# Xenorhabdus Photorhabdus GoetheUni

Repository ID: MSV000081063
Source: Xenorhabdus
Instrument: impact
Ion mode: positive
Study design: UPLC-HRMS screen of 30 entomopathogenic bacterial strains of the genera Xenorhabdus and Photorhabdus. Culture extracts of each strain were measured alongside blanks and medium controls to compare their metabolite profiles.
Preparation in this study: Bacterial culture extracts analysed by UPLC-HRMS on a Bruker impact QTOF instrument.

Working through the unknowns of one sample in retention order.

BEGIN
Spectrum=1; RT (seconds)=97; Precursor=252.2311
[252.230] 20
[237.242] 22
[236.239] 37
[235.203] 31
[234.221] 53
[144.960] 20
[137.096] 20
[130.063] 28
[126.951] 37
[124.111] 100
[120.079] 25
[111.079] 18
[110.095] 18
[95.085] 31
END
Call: Tentative composition C16H30NO+.
Candidates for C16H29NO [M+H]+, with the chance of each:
- Pumiliotoxin 251D, CCCCC(C)C=C1CN2CCCC2C(C)(O)C1 (0.38)
- CC1CCC(CCC(C)(O)C#CCN(C)C)CC1 (0.05)
- not listed (0.57)
Assigned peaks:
- 252.230 precursor
- 235.203 C16H27O+ (NH3 lost)
- 234.221 C16H28N+ (H2O lost)
- 137.096 C9H13O+ (C7H17N lost)
- 124.111 C8H14N+ (C8H16O lost)
- 120.079 C8H10N+ (C8H20O lost)
- 111.079 C7H11O+ (C9H19N lost)
- 110.095 C7H12N+ (C9H18O lost)
- 95.085 C7H11+ (C9H19NO lost)

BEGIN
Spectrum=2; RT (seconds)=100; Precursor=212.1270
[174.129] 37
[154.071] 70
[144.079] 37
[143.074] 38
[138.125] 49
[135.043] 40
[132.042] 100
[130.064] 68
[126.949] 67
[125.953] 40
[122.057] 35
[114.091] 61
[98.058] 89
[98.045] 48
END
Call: Tentative composition C11H18NO3+.

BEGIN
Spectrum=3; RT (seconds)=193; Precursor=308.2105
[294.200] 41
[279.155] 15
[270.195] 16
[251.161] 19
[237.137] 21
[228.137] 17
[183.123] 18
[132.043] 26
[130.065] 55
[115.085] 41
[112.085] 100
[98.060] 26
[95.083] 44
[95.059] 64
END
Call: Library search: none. Formula: undetermined. Fragments with one fitting formula: 115.085 C5H11N2O+.

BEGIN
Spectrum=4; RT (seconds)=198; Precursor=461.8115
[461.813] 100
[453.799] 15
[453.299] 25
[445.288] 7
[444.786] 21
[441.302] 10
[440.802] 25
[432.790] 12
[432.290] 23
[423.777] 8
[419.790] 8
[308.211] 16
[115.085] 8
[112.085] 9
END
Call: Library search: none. Formula: undetermined. Neutral losses: NH3 to 444.786. Fragments with one fitting formula: 115.085 C5H11N2O+.

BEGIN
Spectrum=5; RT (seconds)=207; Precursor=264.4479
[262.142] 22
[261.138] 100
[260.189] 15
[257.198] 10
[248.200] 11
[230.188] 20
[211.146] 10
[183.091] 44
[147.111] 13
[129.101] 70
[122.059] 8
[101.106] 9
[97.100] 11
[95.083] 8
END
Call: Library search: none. Formula: undetermined.

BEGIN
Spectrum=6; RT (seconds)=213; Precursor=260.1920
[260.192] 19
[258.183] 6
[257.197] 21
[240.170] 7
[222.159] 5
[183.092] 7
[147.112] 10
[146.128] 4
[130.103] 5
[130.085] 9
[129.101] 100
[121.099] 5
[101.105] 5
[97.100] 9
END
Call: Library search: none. Formula: undetermined. Fragments with one fitting formula: 101.105 C5H13N2+.

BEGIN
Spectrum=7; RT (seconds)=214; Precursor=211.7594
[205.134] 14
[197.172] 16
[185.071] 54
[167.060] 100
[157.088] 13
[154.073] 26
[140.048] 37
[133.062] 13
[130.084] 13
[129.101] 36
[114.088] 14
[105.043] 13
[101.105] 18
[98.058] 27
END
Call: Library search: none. Formula: undetermined.

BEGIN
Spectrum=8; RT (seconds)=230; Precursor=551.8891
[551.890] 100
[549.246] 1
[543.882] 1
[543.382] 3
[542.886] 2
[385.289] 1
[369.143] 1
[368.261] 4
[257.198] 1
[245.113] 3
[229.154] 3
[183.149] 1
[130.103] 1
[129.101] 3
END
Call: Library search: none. Formula: undetermined.

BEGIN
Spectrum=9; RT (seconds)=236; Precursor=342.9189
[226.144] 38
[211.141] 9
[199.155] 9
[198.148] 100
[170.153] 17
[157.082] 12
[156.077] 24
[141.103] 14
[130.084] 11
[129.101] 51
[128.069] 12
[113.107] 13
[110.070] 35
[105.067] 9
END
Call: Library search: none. Formula: undetermined. Fragments with one fitting formula: 113.107 C6H13N2+.

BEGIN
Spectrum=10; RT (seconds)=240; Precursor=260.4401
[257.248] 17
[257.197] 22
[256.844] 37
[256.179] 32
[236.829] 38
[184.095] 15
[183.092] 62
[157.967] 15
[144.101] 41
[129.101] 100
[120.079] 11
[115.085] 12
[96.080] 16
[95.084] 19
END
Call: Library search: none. Formula: undetermined.

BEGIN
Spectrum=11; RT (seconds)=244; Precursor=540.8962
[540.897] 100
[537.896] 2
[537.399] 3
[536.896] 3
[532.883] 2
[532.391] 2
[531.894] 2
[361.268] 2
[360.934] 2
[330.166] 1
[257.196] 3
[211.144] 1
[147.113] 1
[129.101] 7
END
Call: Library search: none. Formula: undetermined.

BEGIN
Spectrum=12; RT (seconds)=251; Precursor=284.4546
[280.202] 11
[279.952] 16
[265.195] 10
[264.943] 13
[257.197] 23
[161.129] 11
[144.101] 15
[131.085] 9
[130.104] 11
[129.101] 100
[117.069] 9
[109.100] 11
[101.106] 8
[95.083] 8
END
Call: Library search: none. Formula: undetermined.

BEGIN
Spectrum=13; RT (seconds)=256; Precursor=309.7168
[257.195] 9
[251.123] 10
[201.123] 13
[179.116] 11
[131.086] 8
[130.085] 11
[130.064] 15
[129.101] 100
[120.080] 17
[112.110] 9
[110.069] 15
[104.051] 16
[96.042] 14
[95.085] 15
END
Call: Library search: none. Formula: undetermined.

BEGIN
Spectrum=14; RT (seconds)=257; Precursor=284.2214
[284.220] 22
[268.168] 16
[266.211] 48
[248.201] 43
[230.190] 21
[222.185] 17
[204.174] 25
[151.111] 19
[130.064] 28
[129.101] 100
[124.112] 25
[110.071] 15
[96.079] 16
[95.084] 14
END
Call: Tentative composition C16H30NO3+.
Assigned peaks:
- 284.220 precursor
- 266.211 C16H28NO2+ (H2O lost)
- 248.201 C16H26NO+ (2 H2O lost)
- 230.190 C16H24N+ (3 H2O lost)
- 222.185 C14H24NO+ (C2H6O2 lost)
- 204.174 C14H22N+ (C2H8O3 lost)
- 151.111 C10H15O+ (C6H15NO2 lost)
- 130.064 C9H8N+ (C7H22O3 lost)
- 124.112 C8H14N+ (C8H16O3 lost)
- 96.079 C6H10N+ (C10H20O3 lost)
- 95.084 C7H11+ (C9H19NO3 lost)

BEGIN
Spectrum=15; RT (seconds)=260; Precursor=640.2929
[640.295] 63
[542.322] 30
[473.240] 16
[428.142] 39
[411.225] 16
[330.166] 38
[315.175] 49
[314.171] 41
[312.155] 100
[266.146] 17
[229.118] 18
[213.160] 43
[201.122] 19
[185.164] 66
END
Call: Tentative composition C30H43N5NaO9+. This ion alone may not settle the call.
Assigned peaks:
- 640.295 precursor
- 185.164 C10H21N2O+

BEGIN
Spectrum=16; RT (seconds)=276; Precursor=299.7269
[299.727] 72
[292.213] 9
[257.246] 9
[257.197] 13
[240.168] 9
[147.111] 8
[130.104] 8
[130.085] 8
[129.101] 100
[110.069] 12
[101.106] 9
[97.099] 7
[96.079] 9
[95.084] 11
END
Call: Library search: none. Formula: undetermined. Fragments with one fitting formula: 97.099 C7H13+.

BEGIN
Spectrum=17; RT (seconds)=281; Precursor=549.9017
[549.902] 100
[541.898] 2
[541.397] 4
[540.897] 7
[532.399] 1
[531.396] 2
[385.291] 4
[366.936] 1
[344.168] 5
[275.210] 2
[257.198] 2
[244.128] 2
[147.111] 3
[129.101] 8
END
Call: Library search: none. Formula: undetermined.

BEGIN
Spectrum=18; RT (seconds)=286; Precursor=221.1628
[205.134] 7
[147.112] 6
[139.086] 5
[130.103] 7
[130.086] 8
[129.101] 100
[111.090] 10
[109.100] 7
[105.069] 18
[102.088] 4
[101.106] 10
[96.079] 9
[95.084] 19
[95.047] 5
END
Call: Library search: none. Tentative formulas, best first: C13H21N2O+ (score 0.16, explains 74%). Fragments with one fitting formula: 101.106 C5H13N2+.

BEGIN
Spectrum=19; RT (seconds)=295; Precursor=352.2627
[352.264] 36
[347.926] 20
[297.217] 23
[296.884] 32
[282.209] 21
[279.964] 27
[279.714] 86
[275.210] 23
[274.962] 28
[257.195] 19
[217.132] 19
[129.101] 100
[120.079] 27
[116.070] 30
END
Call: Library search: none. Formula: undetermined. Fragments with one fitting formula: 116.070 C5H10NO2+.

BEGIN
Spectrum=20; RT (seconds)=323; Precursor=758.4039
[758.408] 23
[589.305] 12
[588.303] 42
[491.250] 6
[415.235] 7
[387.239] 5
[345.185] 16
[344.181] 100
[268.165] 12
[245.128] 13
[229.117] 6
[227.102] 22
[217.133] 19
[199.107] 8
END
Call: C37H56N7O10+; most likely C37H55N7O10 as [M+H]+. No structure assigned. Class: Carboxylic acids and derivatives.
Candidates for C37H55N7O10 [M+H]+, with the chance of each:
- CC(NC(=O)C(N)C(C)C)C(=O)N1CCCC1C(=O)NC(Cc1ccccc1)C(=O)N1CCCC1C(=O)NC(CCC(=O)O)C(=O)NC(C(=O)O)C(C)C (in silico) (0.22)
- not listed (0.78)
Assigned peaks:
- 758.408 precursor
- 217.133 C13H17N2O+
- 199.107 C9H15N2O3+

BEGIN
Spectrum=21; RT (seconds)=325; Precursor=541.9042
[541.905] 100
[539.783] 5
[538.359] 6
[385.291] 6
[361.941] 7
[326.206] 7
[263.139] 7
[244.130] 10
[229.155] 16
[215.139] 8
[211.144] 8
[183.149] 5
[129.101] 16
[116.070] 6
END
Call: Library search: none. Formula: undetermined. Fragments with one fitting formula: 116.070 C5H10NO2+.

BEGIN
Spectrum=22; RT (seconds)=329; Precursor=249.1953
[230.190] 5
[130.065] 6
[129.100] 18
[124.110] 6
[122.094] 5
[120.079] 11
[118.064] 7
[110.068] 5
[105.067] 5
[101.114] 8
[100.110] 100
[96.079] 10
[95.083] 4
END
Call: Tentative composition C15H25N2O+.
Assigned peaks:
- 130.065 C9H8N+ (C6H17NO lost)
- 124.110 C8H14N+ (C7H11NO lost)
- 122.094 C8H12N+ (C7H13NO lost)
- 120.079 C8H10N+ (C7H15NO lost)
- 118.064 C8H8N+ (C7H17NO lost)
- 100.110 C6H14N+ (C9H11NO lost)
- 96.079 C6H10N+ (C9H15NO lost)
- 95.083 C7H11+ (C8H14N2O lost)

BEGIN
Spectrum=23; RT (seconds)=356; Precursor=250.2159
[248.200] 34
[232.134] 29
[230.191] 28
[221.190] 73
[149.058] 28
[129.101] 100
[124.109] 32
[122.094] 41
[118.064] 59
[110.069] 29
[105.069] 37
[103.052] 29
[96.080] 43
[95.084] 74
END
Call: Tentative composition C16H28NO+.
Assigned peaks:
- 221.190 C15H25O+ (CH3N lost)
- 124.109 C8H14N+ (C8H14O lost)
- 122.094 C8H12N+ (C8H16O lost)
- 118.064 C8H8N+ (C8H20O lost)
- 105.069 C8H9+ (C8H19NO lost)
- 103.052 C8H7+ (C8H21NO lost)
- 96.080 C6H10N+ (C10H18O lost)
- 95.084 C7H11+ (C9H17NO lost)

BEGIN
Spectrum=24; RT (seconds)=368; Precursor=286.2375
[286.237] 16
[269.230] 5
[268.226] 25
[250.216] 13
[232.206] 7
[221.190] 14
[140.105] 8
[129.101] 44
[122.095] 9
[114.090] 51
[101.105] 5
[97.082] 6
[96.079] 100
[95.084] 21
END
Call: C16H32NO3+; most likely C16H31NO3 as [M+H]+. No structure assigned.
Assigned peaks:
- 286.237 precursor
- 268.226 C16H30NO2+ (H2O lost)
- 250.216 C16H28NO+ (2 H2O lost)
- 232.206 C16H26N+ (3 H2O lost)
- 221.190 C15H25O+ (CH7NO2 lost)
- 140.105 C8H14NO+ (C8H18O2 lost)
- 122.095 C8H12N+ (C8H20O3 lost)
- 114.090 C6H12NO+ (C10H20O2 lost)
- 96.079 C6H10N+ (C10H22O3 lost)
- 95.084 C7H11+ (C9H21NO3 lost)

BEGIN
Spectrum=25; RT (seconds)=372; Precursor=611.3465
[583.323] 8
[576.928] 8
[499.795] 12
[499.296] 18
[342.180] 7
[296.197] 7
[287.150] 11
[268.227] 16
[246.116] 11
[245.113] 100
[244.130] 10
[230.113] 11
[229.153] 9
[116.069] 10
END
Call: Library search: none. Formula: undetermined. Fragments with one fitting formula: 116.069 C5H10NO2+.

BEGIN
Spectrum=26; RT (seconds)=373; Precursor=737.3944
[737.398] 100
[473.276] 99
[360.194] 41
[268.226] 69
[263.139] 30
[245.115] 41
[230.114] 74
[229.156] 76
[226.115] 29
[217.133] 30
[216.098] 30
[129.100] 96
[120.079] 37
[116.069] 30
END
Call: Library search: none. Formula: undetermined. Fragments with one fitting formula: 116.069 C5H10NO2+.

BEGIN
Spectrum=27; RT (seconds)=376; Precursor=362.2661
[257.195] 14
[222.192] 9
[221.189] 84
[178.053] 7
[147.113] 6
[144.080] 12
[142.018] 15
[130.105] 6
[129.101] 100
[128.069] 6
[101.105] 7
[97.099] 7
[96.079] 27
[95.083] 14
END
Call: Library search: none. Formula: undetermined. Fragments with one fitting formula: 144.080 C10H10N+, 101.105 C5H13N2+, 97.099 C7H13+.

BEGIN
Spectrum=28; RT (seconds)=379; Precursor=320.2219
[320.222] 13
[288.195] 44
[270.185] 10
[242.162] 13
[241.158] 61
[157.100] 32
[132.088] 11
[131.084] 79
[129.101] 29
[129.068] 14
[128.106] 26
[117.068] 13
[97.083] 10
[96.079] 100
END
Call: C19H30NO3+; most likely C19H29NO3 as [M+H]+. No structure assigned.
Assigned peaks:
- 320.222 precursor
- 288.195 C18H26NO2+ (CH4O lost)
- 270.185 C18H24NO+ (CH6O2 lost)
- 241.158 C17H21O+ (C2H9NO2 lost)
- 157.100 C12H13+ (C7H17NO3 lost)
- 131.084 C10H11+ (C9H19NO3 lost)
- 129.068 C10H9+ (C9H21NO3 lost)
- 128.106 C7H14NO+ (C12H16O2 lost)
- 117.068 C9H9+
- 96.079 C6H10N+

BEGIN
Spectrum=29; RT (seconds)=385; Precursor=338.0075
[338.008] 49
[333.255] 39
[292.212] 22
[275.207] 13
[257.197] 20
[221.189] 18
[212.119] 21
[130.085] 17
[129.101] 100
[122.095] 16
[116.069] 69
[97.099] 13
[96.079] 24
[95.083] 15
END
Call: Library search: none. Formula: undetermined. Fragments with one fitting formula: 116.069 C5H10NO2+, 97.099 C7H13+.
